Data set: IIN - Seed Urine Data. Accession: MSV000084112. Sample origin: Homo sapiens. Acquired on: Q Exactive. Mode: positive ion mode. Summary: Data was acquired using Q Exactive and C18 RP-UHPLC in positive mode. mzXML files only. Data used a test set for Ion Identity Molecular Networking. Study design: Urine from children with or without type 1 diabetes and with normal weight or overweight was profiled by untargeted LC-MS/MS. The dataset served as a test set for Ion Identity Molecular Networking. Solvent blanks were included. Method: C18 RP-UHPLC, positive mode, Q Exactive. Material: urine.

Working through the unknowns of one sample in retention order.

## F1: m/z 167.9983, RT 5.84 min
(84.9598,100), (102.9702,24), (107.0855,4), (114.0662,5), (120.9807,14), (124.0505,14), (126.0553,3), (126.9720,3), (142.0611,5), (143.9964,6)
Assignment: Reads as inorganic or metal-containing ion. Estimated probability 0.80.

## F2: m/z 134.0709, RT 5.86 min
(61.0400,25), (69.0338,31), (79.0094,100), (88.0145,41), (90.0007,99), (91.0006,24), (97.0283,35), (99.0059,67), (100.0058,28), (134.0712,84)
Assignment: Tentative composition C7H8N3+. The call may need more than this one scan. Some main peaks are unassigned, so the spectrum may be mixed.

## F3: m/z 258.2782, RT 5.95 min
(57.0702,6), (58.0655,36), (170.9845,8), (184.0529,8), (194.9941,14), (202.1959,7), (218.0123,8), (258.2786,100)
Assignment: Tentative composition C16H36NO+.

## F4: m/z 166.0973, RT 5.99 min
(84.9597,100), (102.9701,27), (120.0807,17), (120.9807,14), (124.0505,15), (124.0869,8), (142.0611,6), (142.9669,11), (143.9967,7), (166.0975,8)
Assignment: Tentative composition C8H12N3O+. This scan alone may not settle the call. Some main peaks are unassigned, so the spectrum may be mixed.

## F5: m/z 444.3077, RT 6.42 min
(55.0549,5) = C4H7+, (57.0705,36) = C4H9+, (83.0857,14) = C6H11+, (97.0493,5), (101.0961,26) = C6H13O+, (199.0729,100) = C6H16O5P+, (299.1614,57) = C12H28O6P+, (361.3400,7), (399.2511,45) = C18H40O7P+ (C2H7N lost), (424.7072,7)
Assignment: C20H47NO7P+; most likely C20H43O7P as [M+NH4]+. No structure assigned. Estimated probability 0.87.

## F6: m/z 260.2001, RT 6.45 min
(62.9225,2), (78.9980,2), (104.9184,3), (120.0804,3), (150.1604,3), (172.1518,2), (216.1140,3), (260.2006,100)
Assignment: Tentative composition C17H26NO+. This scan alone may not settle the call.

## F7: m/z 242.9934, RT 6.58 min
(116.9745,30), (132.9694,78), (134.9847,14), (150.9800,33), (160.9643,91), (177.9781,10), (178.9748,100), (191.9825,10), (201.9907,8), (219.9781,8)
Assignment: Reads as inorganic or metal-containing ion. Estimated probability 0.80.

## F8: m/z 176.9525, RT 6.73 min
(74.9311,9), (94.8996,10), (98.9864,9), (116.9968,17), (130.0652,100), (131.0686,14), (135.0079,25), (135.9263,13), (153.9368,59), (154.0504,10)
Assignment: Not annotated.

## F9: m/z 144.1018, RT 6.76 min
(62.9294,17), (71.0494,14) = C4H7O+ (C3H7NO lost), (79.0180,86) = C5H3O+ (C2H11NO lost), (84.9597,15), (88.0231,70), (98.0600,27) = C5H8NO+ (C2H6O lost), (98.0964,64) = C6H12N+ (CH2O2 lost), (99.0440,63) = C5H7O2+ (C2H7N lost), (121.9661,100), (144.1018,60) = C7H14NO2+ precursor
Assignment: Composition C7H14NO2+; not identified further. Estimated probability 0.95.

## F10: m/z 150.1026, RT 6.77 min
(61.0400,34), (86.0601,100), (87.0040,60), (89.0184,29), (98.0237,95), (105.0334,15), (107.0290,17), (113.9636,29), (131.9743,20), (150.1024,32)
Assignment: Tentative composition C8H12N3+. The call may need more than this one scan. Some main peaks are unassigned, so the spectrum may be mixed.

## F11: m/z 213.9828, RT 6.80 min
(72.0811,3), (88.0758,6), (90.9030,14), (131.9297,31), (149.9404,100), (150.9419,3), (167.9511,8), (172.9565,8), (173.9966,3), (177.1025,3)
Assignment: Reads as inorganic or metal-containing ion. Estimated probability 0.80.

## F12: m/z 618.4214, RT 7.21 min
(57.0703,11) = C4H9+, (71.0858,34) = C5H11+, (73.0286,100) = C3H5O2+, (87.0441,8) = C4H7O2+, (89.0596,44) = C4H9O2+, (121.0646,11) = C8H9O+, (133.0858,33) = C6H13O3+, (147.0802,13) = C10H11O+, (247.2061,15) = C17H27O+, (291.2296,9)
Assignment: C32H60NO10+; most likely C32H56O10 as [M+NH4]+. No structure assigned. Estimated probability 0.85.
Structure candidates for C32H56O10 [M+NH4]+, most likely first: CCCCCCCCCc1ccc(OCCOCCOCCOCCOCCOCCOCCOCCOC=O)cc1 (in silico), p=16% | CCCCCCCCCc1ccc(OCCOCCOCCOCCOCCOCCOCCOCCC(=O)O)cc1, p=12% | CCCCCCCCCc1ccc(OCCOCCOCCOCCOCCOCCOCCOCC(=O)OC)cc1, p=5% | none of these, p=67%

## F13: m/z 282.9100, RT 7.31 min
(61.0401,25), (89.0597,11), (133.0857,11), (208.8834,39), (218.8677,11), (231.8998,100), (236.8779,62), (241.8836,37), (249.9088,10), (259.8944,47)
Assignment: Reads as inorganic or metal-containing ion. Estimated probability 0.80.

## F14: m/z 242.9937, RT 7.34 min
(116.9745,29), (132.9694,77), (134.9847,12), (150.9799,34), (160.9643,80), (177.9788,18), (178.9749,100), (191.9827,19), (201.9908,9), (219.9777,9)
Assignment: Reads as inorganic or metal-containing ion. Estimated probability 0.80.

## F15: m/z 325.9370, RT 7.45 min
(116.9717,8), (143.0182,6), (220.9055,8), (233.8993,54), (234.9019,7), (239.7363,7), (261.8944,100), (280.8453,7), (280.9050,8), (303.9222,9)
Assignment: Reads as inorganic or metal-containing ion. Estimated probability 0.80.

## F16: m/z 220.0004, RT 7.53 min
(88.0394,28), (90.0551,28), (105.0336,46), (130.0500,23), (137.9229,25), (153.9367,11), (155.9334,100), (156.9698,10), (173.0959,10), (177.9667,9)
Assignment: By mass alone: 88.0394 C3H6NO2+.

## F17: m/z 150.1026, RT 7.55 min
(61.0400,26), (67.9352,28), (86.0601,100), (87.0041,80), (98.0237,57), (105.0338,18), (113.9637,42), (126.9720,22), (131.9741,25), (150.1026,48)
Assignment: Tentative composition C8H12N3+. The call may need more than this one scan. Some main peaks are unassigned, so the spectrum may be mixed.

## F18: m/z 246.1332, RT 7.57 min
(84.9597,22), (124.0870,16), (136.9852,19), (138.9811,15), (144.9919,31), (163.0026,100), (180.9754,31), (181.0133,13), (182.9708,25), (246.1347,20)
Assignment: By mass alone: 124.0870 C6H10N3+.

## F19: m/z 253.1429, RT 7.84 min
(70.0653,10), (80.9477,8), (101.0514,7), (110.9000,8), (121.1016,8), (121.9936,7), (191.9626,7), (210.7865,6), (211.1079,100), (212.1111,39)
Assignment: By mass alone: 121.1016 C9H13+, 70.0653 C4H8N+.

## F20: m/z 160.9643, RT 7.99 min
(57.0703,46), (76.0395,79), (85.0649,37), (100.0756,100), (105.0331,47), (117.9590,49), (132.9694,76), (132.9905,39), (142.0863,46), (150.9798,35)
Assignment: Precursor loses CO to 132.9694, HNCO to 117.9590.

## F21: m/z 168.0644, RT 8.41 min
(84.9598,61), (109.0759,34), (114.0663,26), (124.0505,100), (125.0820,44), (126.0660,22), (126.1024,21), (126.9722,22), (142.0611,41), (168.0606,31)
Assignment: By mass alone: 126.0660 C5H8N3O+, 124.0505 C5H6N3O+, 114.0663 C4H8N3O+.

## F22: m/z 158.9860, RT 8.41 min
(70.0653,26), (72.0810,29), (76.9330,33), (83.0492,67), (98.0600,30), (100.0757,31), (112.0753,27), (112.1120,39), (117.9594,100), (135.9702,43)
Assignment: Unassigned.

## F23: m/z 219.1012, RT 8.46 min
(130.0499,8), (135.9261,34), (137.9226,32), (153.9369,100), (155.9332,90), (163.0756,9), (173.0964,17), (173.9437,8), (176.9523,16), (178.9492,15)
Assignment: Tentative composition C13H15O3+. The call may need more than this one scan. Some main peaks are unassigned, so the spectrum may be mixed.

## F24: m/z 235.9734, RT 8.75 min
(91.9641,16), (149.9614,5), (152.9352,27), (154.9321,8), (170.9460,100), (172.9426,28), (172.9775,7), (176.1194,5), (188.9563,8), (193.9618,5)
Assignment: Reads as inorganic or metal-containing ion. Estimated probability 0.80.

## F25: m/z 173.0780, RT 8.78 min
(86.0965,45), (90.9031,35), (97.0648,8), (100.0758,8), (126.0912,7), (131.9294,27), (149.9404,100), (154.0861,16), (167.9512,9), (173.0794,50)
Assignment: By mass alone: 100.0758 C5H10NO+.

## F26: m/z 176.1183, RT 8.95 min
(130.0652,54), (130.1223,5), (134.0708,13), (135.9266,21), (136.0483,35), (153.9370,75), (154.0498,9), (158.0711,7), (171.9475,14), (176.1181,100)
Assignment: Tentative composition C10H14N3+.

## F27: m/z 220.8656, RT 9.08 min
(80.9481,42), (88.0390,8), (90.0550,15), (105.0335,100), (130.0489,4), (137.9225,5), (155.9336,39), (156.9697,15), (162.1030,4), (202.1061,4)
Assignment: Not annotated.

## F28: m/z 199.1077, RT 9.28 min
(74.0967,100) = C4H12N+, (82.9451,8), (90.9768,8), (100.0757,33) = C5H10NO+ (C4H5NO2 lost), (130.9742,10), (132.9907,25), (158.1536,52), (163.0862,13) = C9H11N2O+ (2 H2O lost), (171.0882,12), (181.0975,12) = C9H13N2O2+ (H2O lost)
Assignment: C9H15N2O3+; most likely C9H14N2O3 as [M+H]+. No structure assigned. Estimated probability 0.70.
Structure candidates for C9H14N2O3 [M+H]+, most likely first: 2-Methyl-3-(2',3',4'-trihydroxybutyl)pyrazine, Cc1nccnc1CC(O)C(O)CO, p=49% | none of these, p=51%

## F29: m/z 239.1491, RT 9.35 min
(68.9608,6), (73.9815,5), (89.0596,100) = C4H9O2+, (90.9768,7), (114.0664,11), (133.0857,30) = C6H13O3+, (196.8340,6), (209.9037,7)
Assignment: Tentatively pentaethylene glycol, OCCOCCOCCOCCOCCO (C10H22O6, [M+H]+). This scan alone may not settle the call. Estimated probability 0.62.
Structure candidates for C10H22O6 [M+H]+, most likely first: pentaethylene glycol, OCCOCCOCCOCCOCCO, p=62% | none of these, p=38%

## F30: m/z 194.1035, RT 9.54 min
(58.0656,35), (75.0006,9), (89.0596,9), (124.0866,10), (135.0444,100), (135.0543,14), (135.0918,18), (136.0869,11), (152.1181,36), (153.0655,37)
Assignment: By mass alone: 136.0869 C7H10N3+, 135.0918 C8H11N2+, 124.0866 C6H10N3+, 89.0596 C4H9O2+, 58.0656 C3H8N+.

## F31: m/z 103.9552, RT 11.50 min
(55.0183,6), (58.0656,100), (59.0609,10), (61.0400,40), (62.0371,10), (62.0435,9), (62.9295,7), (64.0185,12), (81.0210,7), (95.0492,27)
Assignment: No annotation.

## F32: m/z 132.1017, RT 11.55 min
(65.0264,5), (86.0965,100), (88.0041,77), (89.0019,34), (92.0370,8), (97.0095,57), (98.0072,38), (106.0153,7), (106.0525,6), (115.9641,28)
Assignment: C6H14NO2+; most likely C6H13NO2 as [M+H]+. No structure assigned. Some main peaks are unassigned, so the spectrum may be mixed.

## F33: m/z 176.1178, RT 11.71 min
(82.0526,13), (95.0604,10) = C5H7N2+ (C5H7N lost), (134.0713,20) = C7H8N3+ (C3H6 lost), (135.0790,37) = C7H9N3+•, (135.0909,9) = C8H11N2+ (C2H3N lost), (136.0482,29), (136.0867,3) = C7H10N3+ (C3H4 lost), (136.0985,3), (148.0874,4) = C8H10N3+ (C2H4 lost), (176.1182,100) = C10H14N3+ precursor
Assignment: Tentative composition C10H14N3+. Estimated probability 0.83.

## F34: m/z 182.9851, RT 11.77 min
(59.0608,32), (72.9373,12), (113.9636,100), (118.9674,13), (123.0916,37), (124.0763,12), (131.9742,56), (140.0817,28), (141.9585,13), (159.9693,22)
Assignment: Reads as inorganic or metal-containing ion. This scan alone may not settle the call. Estimated probability 0.78.
